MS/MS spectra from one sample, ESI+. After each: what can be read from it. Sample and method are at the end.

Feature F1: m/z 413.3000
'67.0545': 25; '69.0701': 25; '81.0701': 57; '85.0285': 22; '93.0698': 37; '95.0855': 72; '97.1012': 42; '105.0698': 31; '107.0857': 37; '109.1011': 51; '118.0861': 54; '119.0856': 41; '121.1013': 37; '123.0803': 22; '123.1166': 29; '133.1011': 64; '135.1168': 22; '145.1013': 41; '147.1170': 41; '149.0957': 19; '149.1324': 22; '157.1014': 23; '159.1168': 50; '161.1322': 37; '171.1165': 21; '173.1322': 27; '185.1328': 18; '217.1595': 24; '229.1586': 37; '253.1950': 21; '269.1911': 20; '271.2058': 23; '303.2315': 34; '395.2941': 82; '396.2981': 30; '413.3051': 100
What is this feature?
Low-mass fragments fit 159.1168 C12H15+, 118.0861 C5H12NO2+, 109.1011 C8H13+, 95.0855 C7H11+, 81.0701 C6H9+. Elutes at 4.3 min.

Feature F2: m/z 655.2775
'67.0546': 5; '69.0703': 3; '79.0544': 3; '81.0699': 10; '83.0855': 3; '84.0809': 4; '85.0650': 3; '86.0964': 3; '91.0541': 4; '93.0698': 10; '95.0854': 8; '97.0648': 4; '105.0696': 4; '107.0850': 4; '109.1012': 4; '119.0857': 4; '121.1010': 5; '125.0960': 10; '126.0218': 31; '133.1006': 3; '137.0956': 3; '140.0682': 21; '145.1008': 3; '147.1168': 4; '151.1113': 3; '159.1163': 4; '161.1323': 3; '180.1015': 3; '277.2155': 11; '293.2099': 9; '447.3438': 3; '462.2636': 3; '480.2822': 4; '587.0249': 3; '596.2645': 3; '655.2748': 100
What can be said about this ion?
Low-mass fragments fit 107.0850 C8H11+, 95.0854 C7H11+, 93.0698 C7H9+, 81.0699 C6H9+, 67.0546 C5H7+. Elutes at 4.2 min.

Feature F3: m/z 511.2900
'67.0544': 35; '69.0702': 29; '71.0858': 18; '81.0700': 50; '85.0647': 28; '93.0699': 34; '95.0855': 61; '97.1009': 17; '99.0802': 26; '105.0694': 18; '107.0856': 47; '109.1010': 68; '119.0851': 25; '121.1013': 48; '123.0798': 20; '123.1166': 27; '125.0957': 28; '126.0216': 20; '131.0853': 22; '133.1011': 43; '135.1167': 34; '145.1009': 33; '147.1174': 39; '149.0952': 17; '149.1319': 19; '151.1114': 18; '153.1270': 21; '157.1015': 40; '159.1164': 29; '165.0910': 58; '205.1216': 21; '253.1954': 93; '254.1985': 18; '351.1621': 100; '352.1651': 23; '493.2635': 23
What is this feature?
Low-mass fragments fit 157.1015 C12H13+, 109.1010 C8H13+, 107.0856 C8H11+, 95.0855 C7H11+, 81.0700 C6H9+. Elutes at 4.3 min.

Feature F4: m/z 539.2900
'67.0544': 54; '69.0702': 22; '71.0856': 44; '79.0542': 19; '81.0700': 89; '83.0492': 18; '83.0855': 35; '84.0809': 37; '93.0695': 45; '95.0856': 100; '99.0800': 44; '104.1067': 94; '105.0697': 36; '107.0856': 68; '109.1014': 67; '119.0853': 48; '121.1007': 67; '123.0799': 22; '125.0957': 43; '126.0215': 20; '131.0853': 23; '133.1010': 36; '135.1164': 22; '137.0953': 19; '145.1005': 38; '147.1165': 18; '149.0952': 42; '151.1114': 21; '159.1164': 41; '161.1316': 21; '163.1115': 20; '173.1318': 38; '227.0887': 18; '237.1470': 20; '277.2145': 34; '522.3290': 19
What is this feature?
Low-mass fragments fit 109.1014 C8H13+, 107.0856 C8H11+, 104.1067 C5H14NO+, 95.0856 C7H11+, 81.0700 C6H9+. Elutes at 4.3 min.

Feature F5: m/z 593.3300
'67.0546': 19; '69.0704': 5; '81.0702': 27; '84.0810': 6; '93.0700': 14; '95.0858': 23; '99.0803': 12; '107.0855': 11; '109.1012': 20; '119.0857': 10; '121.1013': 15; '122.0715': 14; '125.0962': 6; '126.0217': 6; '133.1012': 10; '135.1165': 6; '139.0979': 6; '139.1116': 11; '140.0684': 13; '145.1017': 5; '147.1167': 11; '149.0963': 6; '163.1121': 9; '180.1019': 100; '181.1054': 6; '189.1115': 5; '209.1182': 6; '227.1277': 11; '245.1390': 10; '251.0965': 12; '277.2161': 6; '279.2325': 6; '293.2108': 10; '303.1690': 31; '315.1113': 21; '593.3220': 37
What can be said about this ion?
Peaks explained: 315.1113 C20H15N2O2+, 303.1690 C17H23N2O3+, 180.1019 C10H14NO2+, 109.1012 C8H13+, 95.0858 C7H11+, 81.0702 C6H9+. Tentative composition C33H45N4O6+. Class: Tetrapyrroles and derivatives. Elutes at 4.3 min.

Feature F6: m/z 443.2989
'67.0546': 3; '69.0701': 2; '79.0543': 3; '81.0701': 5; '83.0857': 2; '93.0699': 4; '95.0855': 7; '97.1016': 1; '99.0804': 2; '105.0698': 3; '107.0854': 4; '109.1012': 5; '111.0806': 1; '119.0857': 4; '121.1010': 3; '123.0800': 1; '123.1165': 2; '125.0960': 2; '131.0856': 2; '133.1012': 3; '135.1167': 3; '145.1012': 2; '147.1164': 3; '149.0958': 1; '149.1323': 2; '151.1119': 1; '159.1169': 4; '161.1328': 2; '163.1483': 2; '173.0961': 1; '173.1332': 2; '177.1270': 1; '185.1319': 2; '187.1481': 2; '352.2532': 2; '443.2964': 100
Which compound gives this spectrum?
Low-mass fragments fit 119.0857 C9H11+, 109.1012 C8H13+, 107.0854 C8H11+, 95.0855 C7H11+, 81.0701 C6H9+. Candidate ion formulas, none certain: C24H43O7+ (score 0.50, explains 96%). Elutes at 4.3 min.

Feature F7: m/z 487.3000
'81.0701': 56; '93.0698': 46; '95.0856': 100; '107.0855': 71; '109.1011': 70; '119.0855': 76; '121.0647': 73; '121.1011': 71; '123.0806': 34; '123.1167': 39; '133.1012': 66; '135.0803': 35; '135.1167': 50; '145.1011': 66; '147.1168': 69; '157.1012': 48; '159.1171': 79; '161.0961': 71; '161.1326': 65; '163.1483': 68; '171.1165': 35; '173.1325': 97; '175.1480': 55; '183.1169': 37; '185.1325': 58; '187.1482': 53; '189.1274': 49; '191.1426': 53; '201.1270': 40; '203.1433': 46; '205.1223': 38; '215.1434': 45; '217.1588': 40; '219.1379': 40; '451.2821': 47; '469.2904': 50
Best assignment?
Neutral losses: H2O to 469.2904. Low-mass fragments fit 173.1325 C13H17+, 159.1171 C12H15+, 119.0855 C9H11+, 107.0855 C8H11+, 95.0856 C7H11+. Candidate ion formulas, none certain: C24H43N2O8+ (score 0.49, explains 100%); C36H39O+ (score 0.37, explains 100%); C28H43N2O3S+ (score 0.09, explains 100%). Elutes at 4.3 min.

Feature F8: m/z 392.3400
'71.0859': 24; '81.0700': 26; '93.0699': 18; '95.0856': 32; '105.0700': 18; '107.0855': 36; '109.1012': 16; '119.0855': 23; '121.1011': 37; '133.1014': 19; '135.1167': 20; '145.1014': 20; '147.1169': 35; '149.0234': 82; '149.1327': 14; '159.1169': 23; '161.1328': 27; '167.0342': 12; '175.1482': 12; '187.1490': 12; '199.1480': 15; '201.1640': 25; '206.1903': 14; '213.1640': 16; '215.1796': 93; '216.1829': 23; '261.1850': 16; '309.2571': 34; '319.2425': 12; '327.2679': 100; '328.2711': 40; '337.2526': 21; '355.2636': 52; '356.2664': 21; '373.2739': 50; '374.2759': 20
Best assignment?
Low-mass fragments fit 161.1328 C12H17+, 147.1169 C11H15+, 107.0855 C8H11+, 95.0856 C7H11+, 81.0700 C6H9+. Elutes at 4.4 min.

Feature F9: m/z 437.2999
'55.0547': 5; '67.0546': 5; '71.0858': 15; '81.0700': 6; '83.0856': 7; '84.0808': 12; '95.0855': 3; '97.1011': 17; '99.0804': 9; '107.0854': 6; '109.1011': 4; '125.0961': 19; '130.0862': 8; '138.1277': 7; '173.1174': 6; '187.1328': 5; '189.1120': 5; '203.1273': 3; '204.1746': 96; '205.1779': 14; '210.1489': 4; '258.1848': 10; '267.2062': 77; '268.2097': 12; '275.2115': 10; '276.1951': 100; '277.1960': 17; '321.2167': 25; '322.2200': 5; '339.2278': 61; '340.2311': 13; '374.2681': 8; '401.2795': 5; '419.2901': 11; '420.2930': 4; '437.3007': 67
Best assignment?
Neutral losses: H2O to 419.2901. Peaks explained: 339.2278 C18H31N2O4+, 321.2167 C18H29N2O3+, 276.1951 C17H26NO2+, 267.2062 C15H27N2O2+, 204.1746 C14H22N+, 125.0961 C8H13O+. Tentative composition C24H41N2O5+. Elutes at 4.3 min.

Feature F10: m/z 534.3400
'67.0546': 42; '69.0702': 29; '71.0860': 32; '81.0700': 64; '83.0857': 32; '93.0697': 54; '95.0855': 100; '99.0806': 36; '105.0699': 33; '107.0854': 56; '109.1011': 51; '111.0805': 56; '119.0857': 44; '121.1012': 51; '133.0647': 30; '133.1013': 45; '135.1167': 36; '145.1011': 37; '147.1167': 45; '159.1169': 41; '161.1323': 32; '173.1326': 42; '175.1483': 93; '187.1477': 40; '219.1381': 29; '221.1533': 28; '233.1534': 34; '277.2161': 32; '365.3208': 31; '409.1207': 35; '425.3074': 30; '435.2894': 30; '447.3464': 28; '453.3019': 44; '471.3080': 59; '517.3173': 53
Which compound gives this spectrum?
Peaks explained: 471.3080 C29H43O5+, 175.1483 C13H19+, 111.0805 C7H11O+, 107.0854 C8H11+, 95.0855 C7H11+, 81.0700 C6H9+. Likely formula C30H44O7 ([M+NH4]+, ion C30H48NO7+). Elutes at 4.3 min.
Structure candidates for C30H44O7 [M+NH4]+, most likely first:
- C=C(C)C1CCC2(C(=O)O)CCC3(C(=O)O)C(CCC4C5(C)C(C(=O)O)C(O)C(C)(C)C5CCC43C)C12: 0.05
- CC1(C(=O)O)CCC2(C)CCC3(C)C(=CC(=O)C4C(C)(CC(=O)O)C(C(C)(C)C(=O)O)CCC43C)C2C1: 0.05
- something else: 0.90

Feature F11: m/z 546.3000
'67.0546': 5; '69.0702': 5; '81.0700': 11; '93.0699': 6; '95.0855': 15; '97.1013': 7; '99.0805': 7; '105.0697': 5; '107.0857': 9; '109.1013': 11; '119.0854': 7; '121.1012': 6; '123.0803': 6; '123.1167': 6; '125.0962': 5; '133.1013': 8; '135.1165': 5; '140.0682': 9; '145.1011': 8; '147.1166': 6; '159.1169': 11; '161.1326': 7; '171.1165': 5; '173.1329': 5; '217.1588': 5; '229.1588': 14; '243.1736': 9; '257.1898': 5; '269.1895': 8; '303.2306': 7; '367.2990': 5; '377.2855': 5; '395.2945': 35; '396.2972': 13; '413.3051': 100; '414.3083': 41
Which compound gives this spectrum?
Low-mass fragments fit 159.1169 C12H15+, 109.1013 C8H13+, 107.0857 C8H11+, 95.0855 C7H11+, 81.0700 C6H9+. Elutes at 4.3 min.

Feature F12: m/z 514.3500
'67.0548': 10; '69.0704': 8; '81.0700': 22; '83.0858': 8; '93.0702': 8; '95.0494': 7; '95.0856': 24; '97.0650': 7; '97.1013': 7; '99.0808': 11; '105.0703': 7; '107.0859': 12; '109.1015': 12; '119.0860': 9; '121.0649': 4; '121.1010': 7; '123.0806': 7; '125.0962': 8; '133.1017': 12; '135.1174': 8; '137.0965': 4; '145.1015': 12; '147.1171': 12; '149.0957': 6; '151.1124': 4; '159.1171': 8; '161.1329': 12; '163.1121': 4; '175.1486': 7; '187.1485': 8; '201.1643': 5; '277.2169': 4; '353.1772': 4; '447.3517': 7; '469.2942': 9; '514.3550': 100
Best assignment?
Neutral losses: C2H7N to 469.2942. Tentative composition C31H48NO5+. A better scan would help confirm this. Elutes at 4.4 min.

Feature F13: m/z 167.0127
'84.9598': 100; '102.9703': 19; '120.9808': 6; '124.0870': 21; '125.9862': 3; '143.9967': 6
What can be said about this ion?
Probably not a sample metabolite as such: calcium adduct ion, CaC5H7N2O2+. Elutes at 4.3 min.

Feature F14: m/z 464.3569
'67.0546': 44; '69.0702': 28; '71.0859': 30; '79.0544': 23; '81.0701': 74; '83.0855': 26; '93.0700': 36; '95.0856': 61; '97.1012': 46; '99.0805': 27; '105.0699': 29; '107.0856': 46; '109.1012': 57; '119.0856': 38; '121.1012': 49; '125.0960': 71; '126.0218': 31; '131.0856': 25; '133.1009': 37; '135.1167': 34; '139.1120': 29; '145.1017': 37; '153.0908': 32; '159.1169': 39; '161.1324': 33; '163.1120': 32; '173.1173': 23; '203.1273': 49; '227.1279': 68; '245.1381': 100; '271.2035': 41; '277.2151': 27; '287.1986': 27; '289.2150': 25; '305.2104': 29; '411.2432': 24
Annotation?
Tentative composition C24H50NO7+. This spectrum alone may not be enough to confirm it. Elutes at 4.3 min.

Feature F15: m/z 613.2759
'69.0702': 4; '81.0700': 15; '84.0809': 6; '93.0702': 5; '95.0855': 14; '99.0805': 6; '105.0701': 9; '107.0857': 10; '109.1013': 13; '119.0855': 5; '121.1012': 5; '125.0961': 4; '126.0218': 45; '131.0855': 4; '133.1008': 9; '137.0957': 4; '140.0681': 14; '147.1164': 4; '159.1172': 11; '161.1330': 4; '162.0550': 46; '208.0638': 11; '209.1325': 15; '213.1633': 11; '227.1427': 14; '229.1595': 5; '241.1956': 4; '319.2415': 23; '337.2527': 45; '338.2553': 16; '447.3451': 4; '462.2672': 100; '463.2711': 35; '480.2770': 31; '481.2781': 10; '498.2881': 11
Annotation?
Low-mass fragments fit 159.1172 C12H15+, 109.1013 C8H13+, 107.0857 C8H11+, 95.0855 C7H11+, 81.0700 C6H9+. Elutes at 4.4 min.

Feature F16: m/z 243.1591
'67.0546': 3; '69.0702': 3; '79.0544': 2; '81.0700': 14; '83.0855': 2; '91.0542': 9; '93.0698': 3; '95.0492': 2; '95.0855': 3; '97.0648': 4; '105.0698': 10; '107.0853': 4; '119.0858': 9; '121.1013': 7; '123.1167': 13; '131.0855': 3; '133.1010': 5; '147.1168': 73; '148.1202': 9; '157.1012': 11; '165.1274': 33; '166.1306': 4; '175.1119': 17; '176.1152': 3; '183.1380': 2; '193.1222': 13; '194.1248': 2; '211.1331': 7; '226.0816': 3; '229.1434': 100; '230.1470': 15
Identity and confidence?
Assigned ions: 229.1434 C12H21O4+, 175.1119 C12H15O+, 165.1274 C11H17O+, 147.1168 C11H15+, 123.1167 C9H15+, 81.0700 C6H9+. A weak lead: FA 12:2;O2 methyl ester, C13H22O4, [M+H]+. Elutes at 4.4 min.

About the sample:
Organism or sample type: Mus musculus
Acquired on: Q Exactive
Preparation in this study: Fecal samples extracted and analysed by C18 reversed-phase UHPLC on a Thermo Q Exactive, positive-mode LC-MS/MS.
This injection: method: C18 RP UHPLC, Q Exactive, positive mode; material: feces; strain: C57BL/6N; latitude and longitude as deposited: 42.06 N, 87.67 W; treatment: sleep disruption; time: before sleep disruption; medium: regular chow diet
Dataset: ONR MouseStudy
